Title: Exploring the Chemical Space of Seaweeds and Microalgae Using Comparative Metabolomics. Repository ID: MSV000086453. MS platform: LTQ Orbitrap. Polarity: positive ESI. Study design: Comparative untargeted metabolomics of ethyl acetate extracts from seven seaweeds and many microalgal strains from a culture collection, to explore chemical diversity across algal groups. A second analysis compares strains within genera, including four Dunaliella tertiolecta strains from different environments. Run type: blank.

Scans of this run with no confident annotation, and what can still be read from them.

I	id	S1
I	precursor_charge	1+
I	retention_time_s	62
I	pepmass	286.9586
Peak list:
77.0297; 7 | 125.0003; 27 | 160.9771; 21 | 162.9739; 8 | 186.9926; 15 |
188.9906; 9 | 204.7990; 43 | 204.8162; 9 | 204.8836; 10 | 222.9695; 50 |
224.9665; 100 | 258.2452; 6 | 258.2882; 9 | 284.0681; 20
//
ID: Likely inorganic or metal-containing ion. Confidence 0.80.

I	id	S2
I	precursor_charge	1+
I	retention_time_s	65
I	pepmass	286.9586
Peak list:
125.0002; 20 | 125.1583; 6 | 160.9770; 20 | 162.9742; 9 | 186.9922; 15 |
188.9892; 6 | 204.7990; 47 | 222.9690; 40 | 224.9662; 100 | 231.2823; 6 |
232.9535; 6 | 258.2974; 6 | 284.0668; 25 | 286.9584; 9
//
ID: Likely inorganic or metal-containing ion. Confidence 0.80.

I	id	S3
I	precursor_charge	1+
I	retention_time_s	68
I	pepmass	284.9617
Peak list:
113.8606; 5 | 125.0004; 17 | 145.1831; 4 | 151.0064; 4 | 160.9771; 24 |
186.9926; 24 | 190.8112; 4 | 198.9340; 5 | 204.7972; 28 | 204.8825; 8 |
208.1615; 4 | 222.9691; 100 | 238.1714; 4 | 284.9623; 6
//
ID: Composition C6H13Cl3O4P+; not identified further. A better scan would help confirm this.
